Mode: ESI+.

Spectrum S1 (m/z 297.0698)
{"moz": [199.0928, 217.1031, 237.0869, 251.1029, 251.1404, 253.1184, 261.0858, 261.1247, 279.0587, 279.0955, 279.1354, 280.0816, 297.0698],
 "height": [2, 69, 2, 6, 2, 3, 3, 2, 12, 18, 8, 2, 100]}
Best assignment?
Mass differences fit H2O to 279.0587, HPO3 to 217.1031. Formula candidates: C8H19NaO8P+ (score 0.60, explains 32%). The first would be C8H19O8P as [M+Na]+. Assuming C8H19NaO8P+: fragment formulas: 279.0587 C8H17NaO7P+, 217.1031 C8H18NaO5+. Retention 55 s.

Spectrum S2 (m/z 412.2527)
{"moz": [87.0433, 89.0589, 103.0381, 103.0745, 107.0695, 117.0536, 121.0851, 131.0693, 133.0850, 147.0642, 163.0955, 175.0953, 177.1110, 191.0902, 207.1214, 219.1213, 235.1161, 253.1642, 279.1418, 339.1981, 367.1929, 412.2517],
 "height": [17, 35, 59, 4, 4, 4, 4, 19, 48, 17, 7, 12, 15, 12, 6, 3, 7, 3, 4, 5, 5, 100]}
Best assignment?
Best ion formula, uncertain: C18H38NO9+. This ion alone may not settle the call. Retention 237 s.
Peak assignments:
- 412.2517 C18H38NO9+ (precursor)
- 367.1929 C16H31O9+ (loss of C2H7N)
- 339.1981 C15H31O8+ (loss of C3H7NO)
- 279.1418 C12H23O7+ (loss of C6H15NO2)
- 235.1161 C10H19O6+ (loss of C8H19NO3)
- 219.1213 C10H19O5+ (loss of C8H19NO4)
- 207.1214 C9H19O5+
- 191.0902 C8H15O5+
- 177.1110 C8H17O4+
- 175.0953 C8H15O4+
- 163.0955 C7H15O4+
- 147.0642 C6H11O4+
- 131.0693 C6H11O3+
- 121.0851 C5H13O3+
- 117.0536 C5H9O3+
- 107.0695 C4H11O3+
- 103.0745 C5H11O2+
- 103.0381 C4H7O3+
- 89.0589 C4H9O2+
- 87.0433 C4H7O2+

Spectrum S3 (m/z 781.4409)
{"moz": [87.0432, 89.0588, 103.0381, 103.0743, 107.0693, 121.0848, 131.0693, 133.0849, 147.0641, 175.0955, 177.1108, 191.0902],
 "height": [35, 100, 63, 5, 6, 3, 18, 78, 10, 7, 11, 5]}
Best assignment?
Low-mass fragments fit 147.0641 C6H11O4+, 131.0693 C6H11O3+, 107.0693 C4H11O3+, 103.0381 C4H7O3+, 89.0588 C4H9O2+, 87.0432 C4H7O2+. Possible markers: 89.0588 (polyethylene glycol unit). Retention 282 s.

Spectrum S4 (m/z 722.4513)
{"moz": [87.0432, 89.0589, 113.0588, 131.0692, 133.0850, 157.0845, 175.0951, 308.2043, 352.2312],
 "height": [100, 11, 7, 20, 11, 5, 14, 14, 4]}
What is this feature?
Best ion formula, uncertain: C32H68NO16+. This ion alone may not settle the call. Retention 284 s.
Peak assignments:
- 308.2043 C14H30NO6+
- 175.0951 C8H15O4+
- 157.0845 C8H13O3+
- 131.0692 C6H11O3+
- 113.0588 C6H9O2+
- 89.0589 C4H9O2+
- 87.0432 C4H7O2+

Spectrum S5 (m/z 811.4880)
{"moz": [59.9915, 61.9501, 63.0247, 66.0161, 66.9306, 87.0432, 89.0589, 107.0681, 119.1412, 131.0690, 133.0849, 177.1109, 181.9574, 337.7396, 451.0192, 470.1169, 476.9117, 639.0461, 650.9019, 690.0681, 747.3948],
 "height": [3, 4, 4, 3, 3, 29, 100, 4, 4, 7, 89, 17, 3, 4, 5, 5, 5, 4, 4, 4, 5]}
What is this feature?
C36H75O19+; most likely C36H74O19 as [M+H]+. No structure assigned. Class: Organooxygen compounds. Retention 285 s.
Ranked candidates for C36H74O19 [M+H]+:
- 0.44 OCCOCCOCCOCCOCCOCCOCCOCCOCCOCCOCCOCCOCCOCCOCCOCCOCCOCCO
- 0.56 other
Peak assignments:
- 177.1109 C8H17O4+
- 131.0690 C6H11O3+
- 89.0589 C4H9O2+
- 87.0432 C4H7O2+

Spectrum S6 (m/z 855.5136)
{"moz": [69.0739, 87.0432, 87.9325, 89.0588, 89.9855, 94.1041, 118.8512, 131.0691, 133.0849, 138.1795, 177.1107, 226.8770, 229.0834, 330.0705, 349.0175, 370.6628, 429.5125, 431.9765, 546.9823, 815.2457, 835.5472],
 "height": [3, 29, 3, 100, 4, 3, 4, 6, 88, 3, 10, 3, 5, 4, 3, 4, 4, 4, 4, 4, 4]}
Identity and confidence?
Best ion formula, uncertain: C38H79O20+. Retention 291 s.
Ranked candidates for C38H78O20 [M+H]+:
- 0.39 OCCOCCOCCOCCOCCOCCOCCOCCOCCOCCOCCOCCOCCOCCOCCOCCOCCOCCOCCO
- 0.61 other
Peak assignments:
- 229.0834 C14H13O3+
- 177.1107 C8H17O4+
- 131.0691 C6H11O3+
- 89.0588 C4H9O2+
- 87.0432 C4H7O2+

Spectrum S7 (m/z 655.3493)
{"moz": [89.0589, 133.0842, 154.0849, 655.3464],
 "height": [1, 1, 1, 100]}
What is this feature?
[M+Na]+ of C28H56O15, probably CC(=O)OCCOCCOCCOCCOCCOCCOCCOCCOCCOCCOCCOCCOCCO. This ion alone may not settle the call. Retention 296 s.
Peak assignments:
- 655.3464 C28H56NaO15+ (precursor)
- 89.0589 C4H9O2+

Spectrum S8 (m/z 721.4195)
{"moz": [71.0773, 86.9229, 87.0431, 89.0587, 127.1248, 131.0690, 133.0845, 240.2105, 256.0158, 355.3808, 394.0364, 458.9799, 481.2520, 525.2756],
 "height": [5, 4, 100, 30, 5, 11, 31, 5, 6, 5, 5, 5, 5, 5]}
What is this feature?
Best ion formula, uncertain: C32H65O17+. This ion alone may not settle the call. Retention 308 s.
Peak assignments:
- 131.0690 C6H11O3+
- 89.0587 C4H9O2+
- 87.0431 C4H7O2+

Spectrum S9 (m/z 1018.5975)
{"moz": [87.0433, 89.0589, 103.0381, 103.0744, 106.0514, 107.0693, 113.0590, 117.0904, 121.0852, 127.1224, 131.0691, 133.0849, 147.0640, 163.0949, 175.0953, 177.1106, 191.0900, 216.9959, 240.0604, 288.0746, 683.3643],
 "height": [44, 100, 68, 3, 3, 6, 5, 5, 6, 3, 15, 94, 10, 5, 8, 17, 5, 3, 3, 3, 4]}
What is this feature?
Low-mass fragments fit 147.0640 C6H11O4+, 131.0691 C6H11O3+, 121.0852 C5H13O3+, 117.0904 C6H13O2+, 107.0693 C4H11O3+, 103.0381 C4H7O3+, 89.0589 C4H9O2+, 87.0433 C4H7O2+. Possible markers: 89.0589 (polyethylene glycol unit). Retention 310 s.

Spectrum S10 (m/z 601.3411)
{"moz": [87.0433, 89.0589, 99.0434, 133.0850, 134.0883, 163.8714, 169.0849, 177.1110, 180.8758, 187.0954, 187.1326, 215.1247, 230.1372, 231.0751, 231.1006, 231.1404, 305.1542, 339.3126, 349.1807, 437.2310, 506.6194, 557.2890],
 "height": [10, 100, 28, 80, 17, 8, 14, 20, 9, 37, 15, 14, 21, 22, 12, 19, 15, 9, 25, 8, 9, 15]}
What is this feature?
Best ion formula, uncertain: C27H53O14+. This ion alone may not settle the call. Retention 313 s.
Peak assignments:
- 231.1006 C14H15O3+
- 187.0954 C9H15O4+
- 177.1110 C8H17O4+
- 169.0849 C9H13O3+
- 99.0434 C5H7O2+
- 89.0589 C4H9O2+
- 87.0433 C4H7O2+

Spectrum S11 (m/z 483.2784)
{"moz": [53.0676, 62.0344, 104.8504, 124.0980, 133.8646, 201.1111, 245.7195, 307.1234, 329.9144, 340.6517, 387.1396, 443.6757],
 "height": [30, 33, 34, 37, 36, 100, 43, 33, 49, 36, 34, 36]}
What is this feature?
Composition C22H43O11+; not identified further. This scan alone may not settle the call. Retention 318 s.

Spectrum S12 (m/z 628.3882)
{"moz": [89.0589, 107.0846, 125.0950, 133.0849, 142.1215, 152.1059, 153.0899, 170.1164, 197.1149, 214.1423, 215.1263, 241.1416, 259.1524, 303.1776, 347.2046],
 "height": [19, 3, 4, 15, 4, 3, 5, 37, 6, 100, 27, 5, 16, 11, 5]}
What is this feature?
Best ion formula, uncertain: C29H58NO13+. This ion alone may not settle the call. Retention 322 s.
Peak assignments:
- 347.2046 C17H31O7+
- 303.1776 C15H27O6+
- 259.1524 C13H23O5+
- 241.1416 C13H21O4+
- 215.1263 C11H19O4+
- 214.1423 C11H20NO3+
- 197.1149 C11H17O3+
- 170.1164 C9H16NO2+
- 153.0899 C9H13O2+
- 89.0589 C4H9O2+

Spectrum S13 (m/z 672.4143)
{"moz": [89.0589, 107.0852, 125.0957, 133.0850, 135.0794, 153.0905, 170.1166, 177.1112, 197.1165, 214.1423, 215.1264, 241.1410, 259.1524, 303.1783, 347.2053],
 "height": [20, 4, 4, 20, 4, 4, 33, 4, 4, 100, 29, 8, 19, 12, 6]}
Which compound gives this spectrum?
Low-mass fragments fit 170.1166 C9H16NO2+, 89.0589 C4H9O2+. Possible markers: 89.0589 (polyethylene glycol unit). Retention 329 s.

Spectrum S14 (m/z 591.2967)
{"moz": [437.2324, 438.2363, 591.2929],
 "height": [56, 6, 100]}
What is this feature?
C26H48NaO13+; most likely C26H48O13 as [M+Na]+. No structure assigned. This ion alone may not settle the call. Retention 341 s.
Peak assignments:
- 591.2929 C26H48NaO13+ (precursor)
- 437.2324 C18H38NaO10+ (loss of C8H10O3)

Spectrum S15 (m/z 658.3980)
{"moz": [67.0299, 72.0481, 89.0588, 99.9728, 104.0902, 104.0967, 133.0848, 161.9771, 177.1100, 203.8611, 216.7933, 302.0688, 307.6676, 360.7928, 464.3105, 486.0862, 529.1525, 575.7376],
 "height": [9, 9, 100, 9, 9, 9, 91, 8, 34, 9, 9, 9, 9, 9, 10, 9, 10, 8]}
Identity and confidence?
Best ion formula, uncertain: C30H60NO14+. Retention 347 s.
Peak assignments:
- 464.3105 C27H44O6+•
- 302.0688 C8H16NO11+
- 177.1100 C8H17O4+
- 89.0588 C4H9O2+

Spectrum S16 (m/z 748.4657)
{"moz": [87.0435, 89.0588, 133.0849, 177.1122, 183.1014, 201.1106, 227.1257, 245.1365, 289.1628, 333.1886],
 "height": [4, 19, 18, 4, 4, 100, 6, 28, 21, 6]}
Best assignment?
Best ion formula, uncertain: C34H70NO16+. This spectrum alone may not be enough to confirm it. Retention 348 s.
Peak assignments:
- 333.1886 C16H29O7+
- 289.1628 C14H25O6+
- 245.1365 C12H21O5+
- 227.1257 C12H19O4+
- 201.1106 C10H17O4+
- 89.0588 C4H9O2+

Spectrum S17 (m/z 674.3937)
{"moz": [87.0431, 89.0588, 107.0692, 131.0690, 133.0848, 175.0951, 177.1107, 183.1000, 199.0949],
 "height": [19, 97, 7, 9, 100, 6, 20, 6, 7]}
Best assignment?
Formula candidates: C30H60NO15+ (score 0.79, explains 93%). The first would be C30H56O15 as [M+NH4]+. Assuming C30H60NO15+: peaks explained: 199.0949 C10H15O4+, 183.1000 C10H15O3+, 177.1107 C8H17O4+, 175.0951 C8H15O4+, 131.0690 C6H11O3+, 107.0692 C4H11O3+, 89.0588 C4H9O2+, 87.0431 C4H7O2+. Retention 351 s.

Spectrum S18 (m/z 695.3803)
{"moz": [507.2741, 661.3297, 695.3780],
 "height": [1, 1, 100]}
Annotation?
C31H60NaO15+; most likely C31H60O15 as [M+Na]+. No structure assigned. This ion alone may not settle the call. Retention 406 s.
Peak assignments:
- 695.3780 C31H60NaO15+ (precursor)
- 507.2741 C22H44NaO11+ (loss of C9H16O4)

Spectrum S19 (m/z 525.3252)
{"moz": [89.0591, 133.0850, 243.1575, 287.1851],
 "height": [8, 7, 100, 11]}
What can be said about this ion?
Best ion formula, uncertain: C25H49O11+. Retention 414 s.
Peak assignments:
- 243.1575 C13H23O4+
- 89.0591 C4H9O2+

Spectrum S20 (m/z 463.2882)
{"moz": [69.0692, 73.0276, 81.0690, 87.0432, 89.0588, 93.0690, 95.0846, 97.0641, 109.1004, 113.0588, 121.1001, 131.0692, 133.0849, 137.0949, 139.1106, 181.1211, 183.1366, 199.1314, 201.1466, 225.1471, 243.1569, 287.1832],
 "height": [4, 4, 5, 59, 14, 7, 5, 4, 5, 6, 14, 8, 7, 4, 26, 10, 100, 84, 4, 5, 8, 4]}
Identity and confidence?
Formula candidates: C23H43O9+ (score 0.84, explains 100%). The first would be C23H42O9 as [M+H]+. Assuming C23H43O9+: assigned ions: 287.1832 C15H27O5+, 243.1569 C13H23O4+, 225.1471 C13H21O3+, 201.1466 C11H21O3+, 199.1314 C11H19O3+, 183.1366 C11H19O2+, 181.1211 C11H17O2+, 139.1106 C9H15O+, 137.0949 C9H13O+, 131.0692 C6H11O3+, 121.1001 C9H13+, 113.0588 C6H9O2+, 109.1004 C8H13+, 97.0641 C6H9O+, 95.0846 C7H11+, 93.0690 C7H9+, 89.0588 C4H9O2+, 87.0432 C4H7O2+, 81.0690 C6H9+, 73.0276 C3H5O2+. Retention 438 s.

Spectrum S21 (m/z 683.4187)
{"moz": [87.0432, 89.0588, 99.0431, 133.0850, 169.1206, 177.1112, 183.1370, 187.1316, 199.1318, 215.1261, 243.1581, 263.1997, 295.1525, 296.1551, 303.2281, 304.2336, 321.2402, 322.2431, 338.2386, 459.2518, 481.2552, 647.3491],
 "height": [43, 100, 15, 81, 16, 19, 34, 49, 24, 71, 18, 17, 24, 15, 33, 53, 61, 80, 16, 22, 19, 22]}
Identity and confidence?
Best ion formula, uncertain: C33H63O14+. Retention 454 s.
Peak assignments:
- 321.2402 C20H33O3+
- 295.1525 C16H23O5+
- 243.1581 C13H23O4+
- 215.1261 C11H19O4+
- 199.1318 C11H19O3+
- 187.1316 C10H19O3+
- 183.1370 C11H19O2+
- 177.1112 C8H17O4+
- 169.1206 C10H17O2+
- 99.0431 C5H7O2+
- 89.0588 C4H9O2+
- 87.0432 C4H7O2+

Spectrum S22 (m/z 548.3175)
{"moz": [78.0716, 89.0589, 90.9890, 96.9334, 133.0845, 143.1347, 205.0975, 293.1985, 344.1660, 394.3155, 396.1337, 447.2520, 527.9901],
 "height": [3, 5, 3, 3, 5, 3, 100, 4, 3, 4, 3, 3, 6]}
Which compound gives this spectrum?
Low-mass fragments fit 89.0589 C4H9O2+. Retention 473 s.

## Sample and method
Source given for the study: environmental samples
MS platform: LTQ Orbitrap Elite
Study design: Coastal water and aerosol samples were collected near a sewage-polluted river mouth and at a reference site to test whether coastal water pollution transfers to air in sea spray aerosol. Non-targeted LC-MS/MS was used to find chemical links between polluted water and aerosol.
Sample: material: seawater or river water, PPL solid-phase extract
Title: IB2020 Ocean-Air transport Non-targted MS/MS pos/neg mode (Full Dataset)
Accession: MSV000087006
